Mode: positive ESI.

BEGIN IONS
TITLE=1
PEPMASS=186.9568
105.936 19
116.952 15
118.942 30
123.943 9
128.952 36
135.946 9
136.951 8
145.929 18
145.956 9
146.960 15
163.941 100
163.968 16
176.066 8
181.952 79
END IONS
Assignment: Reads as inorganic or metal-containing ion. Estimated probability 0.80. Retention 14.9 min.

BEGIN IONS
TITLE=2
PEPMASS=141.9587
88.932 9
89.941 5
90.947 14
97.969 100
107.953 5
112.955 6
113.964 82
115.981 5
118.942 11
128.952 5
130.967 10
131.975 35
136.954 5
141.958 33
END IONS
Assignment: Reads as inorganic or metal-containing ion. Estimated probability 0.80. Retention 14.9 min.

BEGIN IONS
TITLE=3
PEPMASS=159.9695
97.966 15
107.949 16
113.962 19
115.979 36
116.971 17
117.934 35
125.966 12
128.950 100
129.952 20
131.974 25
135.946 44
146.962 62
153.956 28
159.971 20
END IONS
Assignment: Reads as inorganic or metal-containing ion. Estimated probability 0.80. Retention 14.9 min.

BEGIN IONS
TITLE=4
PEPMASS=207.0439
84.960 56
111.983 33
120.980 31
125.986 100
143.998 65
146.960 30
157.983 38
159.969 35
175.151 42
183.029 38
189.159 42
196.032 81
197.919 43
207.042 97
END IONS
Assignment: Reads as inorganic or metal-containing ion. Estimated probability 0.65. Retention 14.9 min.

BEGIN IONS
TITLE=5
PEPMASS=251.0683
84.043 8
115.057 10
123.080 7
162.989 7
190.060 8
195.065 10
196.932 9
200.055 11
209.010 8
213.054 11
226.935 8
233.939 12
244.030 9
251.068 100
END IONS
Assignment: Best ion formula, uncertain: C14H12NaO3+. This ion alone may not settle the call. Retention 15.0 min.

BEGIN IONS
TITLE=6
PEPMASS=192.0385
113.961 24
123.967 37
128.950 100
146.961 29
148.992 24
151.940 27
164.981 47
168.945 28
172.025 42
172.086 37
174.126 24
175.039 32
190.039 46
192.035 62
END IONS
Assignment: Unknown. Retention 14.9 min.

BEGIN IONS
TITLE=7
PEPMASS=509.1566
213.053 4 C11H10NaO3+
251.067 58 C14H12NaO3+
265.083 30 C15H14NaO3+
266.088 7
269.076 8
281.079 100 C15H14NaO4+
282.081 13
299.089 19 C15H16NaO5+
393.108 3
END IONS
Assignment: Likely formula C29H26O7 ([M+Na]+, ion C29H26NaO7+). A better scan would help confirm this. Estimated probability 0.85. Retention 15.0 min.

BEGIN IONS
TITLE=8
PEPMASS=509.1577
213.054 4 C13H9O3+
243.065 10 C14H11O4+
251.068 53 C14H12NaO3+
251.125 4
252.073 5
265.085 51
267.102 11 C17H15O3+
269.079 12 C14H14NaO4+
270.086 4
281.079 100 C15H14NaO4+
282.084 23
299.092 11 C17H15O5+
300.091 4
381.802 4
END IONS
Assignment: Likely formula C29H26O7 ([M+Na]+, ion C29H26NaO7+). A better scan would help confirm this. Estimated probability 0.83. Retention 14.9 min.

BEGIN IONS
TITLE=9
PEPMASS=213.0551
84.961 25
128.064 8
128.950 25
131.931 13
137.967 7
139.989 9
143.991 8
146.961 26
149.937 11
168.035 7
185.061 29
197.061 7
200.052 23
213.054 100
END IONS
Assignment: Ion formula C13H9O3+; adduct and structure open. A better scan would help confirm this. Retention 14.9 min.

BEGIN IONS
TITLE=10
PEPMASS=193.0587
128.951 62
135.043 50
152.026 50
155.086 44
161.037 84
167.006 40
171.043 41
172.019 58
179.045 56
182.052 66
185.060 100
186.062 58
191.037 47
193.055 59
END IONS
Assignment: No annotation. Retention 15.0 min.

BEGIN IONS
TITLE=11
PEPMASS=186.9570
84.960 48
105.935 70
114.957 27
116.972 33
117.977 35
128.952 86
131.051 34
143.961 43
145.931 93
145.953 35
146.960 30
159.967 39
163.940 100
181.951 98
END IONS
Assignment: Reads as inorganic or metal-containing ion. Estimated probability 0.65. Retention 15.0 min.

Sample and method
Source: Citrus sinensis
MS platform: maXis 4G
Preparation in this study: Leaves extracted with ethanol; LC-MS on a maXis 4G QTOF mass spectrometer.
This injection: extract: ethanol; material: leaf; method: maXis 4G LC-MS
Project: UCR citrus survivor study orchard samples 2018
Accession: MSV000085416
